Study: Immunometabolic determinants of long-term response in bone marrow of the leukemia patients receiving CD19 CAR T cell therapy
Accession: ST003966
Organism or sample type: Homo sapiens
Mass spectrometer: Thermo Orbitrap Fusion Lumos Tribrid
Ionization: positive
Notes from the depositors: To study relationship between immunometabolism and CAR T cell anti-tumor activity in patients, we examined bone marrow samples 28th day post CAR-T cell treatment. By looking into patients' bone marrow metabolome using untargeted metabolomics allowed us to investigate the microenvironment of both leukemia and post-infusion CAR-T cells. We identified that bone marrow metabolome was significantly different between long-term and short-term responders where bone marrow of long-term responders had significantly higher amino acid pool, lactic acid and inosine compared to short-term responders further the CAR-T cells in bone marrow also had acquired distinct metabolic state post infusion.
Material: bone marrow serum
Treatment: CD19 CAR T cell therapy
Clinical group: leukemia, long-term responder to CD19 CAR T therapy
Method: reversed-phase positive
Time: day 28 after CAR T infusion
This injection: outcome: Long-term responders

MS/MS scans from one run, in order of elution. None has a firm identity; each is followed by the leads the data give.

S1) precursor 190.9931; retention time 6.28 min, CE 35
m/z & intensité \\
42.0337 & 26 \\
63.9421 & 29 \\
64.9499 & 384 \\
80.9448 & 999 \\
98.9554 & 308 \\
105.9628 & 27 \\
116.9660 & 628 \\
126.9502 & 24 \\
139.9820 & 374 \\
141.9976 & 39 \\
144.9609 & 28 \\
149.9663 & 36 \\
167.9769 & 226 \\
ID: Likely inorganic or metal-containing ion. Confidence 0.80.

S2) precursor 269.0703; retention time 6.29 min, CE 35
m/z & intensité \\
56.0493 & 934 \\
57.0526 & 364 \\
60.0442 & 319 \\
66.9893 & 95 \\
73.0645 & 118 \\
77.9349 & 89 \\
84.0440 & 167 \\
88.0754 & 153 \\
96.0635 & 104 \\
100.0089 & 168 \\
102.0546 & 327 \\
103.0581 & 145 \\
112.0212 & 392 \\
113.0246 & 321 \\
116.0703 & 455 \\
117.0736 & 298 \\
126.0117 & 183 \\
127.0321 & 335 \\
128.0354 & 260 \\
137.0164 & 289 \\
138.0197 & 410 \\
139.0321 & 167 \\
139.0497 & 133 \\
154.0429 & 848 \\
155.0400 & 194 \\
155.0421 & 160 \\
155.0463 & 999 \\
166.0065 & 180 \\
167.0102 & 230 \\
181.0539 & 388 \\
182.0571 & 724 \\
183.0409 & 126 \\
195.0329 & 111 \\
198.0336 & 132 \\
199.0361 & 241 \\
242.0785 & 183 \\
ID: Ion C10H13N4O3S+, likely [M+H]+ of C10H12N4O3S; structure open. A better scan would help confirm this. Confidence 0.90.
Peak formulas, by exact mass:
- 195.0329: C7H7N4OS+ (C3H6O2 lost)
- 181.0539: C7H9N4S+ (C3H4O3 lost)
- 166.0065: C6H4N3OS+
- 155.0400: C7H9NOS+•
- 154.0429: C6H8N3S+
- 139.0497: C6H7N2O2+
- 139.0321: C6H7N2S+
- 137.0164: C6H5N2S+
- 127.0321: C5H7N2S+
- 126.0117: C4H4N3S+
- 116.0703: C5H10NO2+
- 112.0212: C5H6NS+
- 102.0546: C4H8NO2+
- 88.0754: C4H10NO+
- 84.0440: C4H6NO+
- 73.0645: C4H9O+
- 60.0442: C2H6NO+
- 56.0493: C3H6N+

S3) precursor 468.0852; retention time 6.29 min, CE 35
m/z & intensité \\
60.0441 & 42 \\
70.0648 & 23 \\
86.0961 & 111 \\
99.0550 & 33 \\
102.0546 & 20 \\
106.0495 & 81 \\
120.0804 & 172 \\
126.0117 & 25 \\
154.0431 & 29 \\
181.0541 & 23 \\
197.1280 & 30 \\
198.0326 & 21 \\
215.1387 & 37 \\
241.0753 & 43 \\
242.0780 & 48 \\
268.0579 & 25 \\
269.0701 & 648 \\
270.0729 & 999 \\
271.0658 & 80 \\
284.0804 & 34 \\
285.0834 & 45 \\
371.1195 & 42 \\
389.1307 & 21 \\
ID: No annotation.

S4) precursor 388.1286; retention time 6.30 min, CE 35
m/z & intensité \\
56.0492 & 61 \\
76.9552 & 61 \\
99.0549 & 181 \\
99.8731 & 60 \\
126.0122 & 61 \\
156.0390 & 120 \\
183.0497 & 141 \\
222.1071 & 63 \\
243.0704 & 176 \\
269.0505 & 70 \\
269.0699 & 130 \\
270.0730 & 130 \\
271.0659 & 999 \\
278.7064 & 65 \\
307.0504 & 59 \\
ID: Ion C14H22N5O6S+, likely [M+H]+ of C14H21N5O6S; structure open. A better scan would help confirm this. Confidence 0.75.
Peak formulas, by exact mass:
- 271.0659: C9H11N4O6+
- 270.0730: C13H10N4O3+•
- 269.0699: C10H13N4O3S+
- 269.0505: C9H9N4O6+
- 222.1071: C7H16N3O5+
- 183.0497: C6H7N4O3+
- 156.0390: C5H6N3O3+
- 126.0122: C4H4N3S+
- 99.0549: C4H7N2O+
- 56.0492: C3H6N+

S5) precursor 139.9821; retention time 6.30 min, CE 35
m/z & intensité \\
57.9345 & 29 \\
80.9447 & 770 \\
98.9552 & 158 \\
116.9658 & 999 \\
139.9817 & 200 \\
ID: Likely inorganic or metal-containing ion. Confidence 0.80.

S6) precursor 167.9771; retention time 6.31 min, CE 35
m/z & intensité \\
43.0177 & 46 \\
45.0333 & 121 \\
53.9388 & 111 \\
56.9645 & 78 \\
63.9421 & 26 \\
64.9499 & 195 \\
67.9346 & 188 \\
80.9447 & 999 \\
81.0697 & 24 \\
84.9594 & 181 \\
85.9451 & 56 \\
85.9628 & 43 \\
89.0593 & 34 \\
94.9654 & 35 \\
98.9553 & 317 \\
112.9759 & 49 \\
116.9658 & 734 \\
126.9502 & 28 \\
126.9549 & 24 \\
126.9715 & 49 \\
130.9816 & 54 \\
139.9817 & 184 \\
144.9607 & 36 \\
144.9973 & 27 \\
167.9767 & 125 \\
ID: Likely inorganic or metal-containing ion. Confidence 0.80.

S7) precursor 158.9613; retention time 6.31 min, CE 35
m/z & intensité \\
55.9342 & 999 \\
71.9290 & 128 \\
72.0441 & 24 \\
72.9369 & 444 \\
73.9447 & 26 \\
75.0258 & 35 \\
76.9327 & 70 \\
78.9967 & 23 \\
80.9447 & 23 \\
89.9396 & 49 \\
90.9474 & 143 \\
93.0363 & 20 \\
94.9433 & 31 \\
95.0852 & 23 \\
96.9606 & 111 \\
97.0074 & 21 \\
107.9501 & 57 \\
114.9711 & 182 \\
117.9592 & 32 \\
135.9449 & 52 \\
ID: Likely inorganic or metal-containing ion. Confidence 0.80.

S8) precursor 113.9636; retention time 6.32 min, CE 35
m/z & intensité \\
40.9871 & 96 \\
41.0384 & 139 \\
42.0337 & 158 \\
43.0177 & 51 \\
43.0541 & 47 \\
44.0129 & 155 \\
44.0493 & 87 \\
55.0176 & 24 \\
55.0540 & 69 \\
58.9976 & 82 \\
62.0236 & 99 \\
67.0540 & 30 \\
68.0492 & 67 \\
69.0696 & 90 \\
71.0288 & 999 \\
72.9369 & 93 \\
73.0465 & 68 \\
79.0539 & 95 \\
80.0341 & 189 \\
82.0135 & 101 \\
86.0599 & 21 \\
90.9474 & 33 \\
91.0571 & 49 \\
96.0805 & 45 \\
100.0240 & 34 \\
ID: No confident match or formula.

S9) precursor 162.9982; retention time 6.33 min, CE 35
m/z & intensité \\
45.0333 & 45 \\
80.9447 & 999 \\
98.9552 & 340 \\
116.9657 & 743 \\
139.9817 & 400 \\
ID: Likely inorganic or metal-containing ion. Confidence 0.80.

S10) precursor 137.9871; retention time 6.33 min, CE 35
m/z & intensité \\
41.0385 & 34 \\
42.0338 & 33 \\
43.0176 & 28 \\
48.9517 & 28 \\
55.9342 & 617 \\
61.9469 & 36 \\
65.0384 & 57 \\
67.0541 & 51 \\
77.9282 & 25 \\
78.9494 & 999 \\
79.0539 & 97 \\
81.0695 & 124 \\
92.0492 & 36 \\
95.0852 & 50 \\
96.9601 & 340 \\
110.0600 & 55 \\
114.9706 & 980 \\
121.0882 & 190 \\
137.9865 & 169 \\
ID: No annotation.

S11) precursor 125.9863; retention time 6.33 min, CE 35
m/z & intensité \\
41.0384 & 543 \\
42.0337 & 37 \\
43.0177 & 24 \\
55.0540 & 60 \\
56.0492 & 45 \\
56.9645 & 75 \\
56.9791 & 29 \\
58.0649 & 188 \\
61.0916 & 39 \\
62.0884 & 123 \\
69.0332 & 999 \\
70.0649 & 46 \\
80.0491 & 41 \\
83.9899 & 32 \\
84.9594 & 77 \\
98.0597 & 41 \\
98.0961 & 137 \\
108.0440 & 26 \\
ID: No confident match or formula. The spectrum may be mixed.

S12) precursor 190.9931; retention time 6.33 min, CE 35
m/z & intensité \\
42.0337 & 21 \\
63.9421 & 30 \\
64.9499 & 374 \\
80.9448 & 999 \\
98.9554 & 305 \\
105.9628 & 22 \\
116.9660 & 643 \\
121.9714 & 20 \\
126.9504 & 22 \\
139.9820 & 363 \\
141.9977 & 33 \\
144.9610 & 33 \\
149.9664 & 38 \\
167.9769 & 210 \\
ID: Likely inorganic or metal-containing ion. Confidence 0.80.

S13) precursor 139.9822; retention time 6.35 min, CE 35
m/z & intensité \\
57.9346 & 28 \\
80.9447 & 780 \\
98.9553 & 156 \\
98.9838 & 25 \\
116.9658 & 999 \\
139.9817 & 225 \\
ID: Likely inorganic or metal-containing ion. Confidence 0.80.

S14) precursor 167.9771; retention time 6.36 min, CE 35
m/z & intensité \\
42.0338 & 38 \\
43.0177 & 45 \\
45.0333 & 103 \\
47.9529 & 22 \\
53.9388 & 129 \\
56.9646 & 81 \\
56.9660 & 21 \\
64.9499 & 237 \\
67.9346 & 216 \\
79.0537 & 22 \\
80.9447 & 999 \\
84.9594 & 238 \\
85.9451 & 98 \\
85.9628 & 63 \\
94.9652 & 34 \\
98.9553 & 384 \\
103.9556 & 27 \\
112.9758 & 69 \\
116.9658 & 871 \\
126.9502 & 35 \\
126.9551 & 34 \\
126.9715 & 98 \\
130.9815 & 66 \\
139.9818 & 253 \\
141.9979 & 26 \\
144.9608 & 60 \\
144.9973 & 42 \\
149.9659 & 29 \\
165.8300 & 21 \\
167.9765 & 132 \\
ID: Likely inorganic or metal-containing ion. Confidence 0.80.

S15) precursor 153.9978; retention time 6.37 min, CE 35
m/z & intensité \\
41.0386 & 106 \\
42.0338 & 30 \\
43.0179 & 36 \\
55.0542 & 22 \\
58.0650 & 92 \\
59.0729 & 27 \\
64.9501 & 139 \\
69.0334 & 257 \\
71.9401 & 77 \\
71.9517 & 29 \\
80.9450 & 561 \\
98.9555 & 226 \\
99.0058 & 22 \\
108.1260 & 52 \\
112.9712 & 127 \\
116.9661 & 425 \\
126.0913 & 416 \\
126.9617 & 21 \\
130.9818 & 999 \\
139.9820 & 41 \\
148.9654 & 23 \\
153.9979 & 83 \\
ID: Likely inorganic or metal-containing ion. Confidence 0.80.

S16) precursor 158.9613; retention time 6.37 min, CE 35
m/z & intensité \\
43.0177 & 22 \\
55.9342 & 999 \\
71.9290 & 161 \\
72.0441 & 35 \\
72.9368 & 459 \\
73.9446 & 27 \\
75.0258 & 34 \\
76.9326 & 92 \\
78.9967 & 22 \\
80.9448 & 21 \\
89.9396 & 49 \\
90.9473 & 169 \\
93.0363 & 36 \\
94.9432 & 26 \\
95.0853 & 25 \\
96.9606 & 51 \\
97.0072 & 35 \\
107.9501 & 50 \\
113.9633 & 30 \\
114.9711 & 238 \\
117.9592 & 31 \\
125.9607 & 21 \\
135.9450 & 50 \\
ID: Likely inorganic or metal-containing ion. Confidence 0.80.
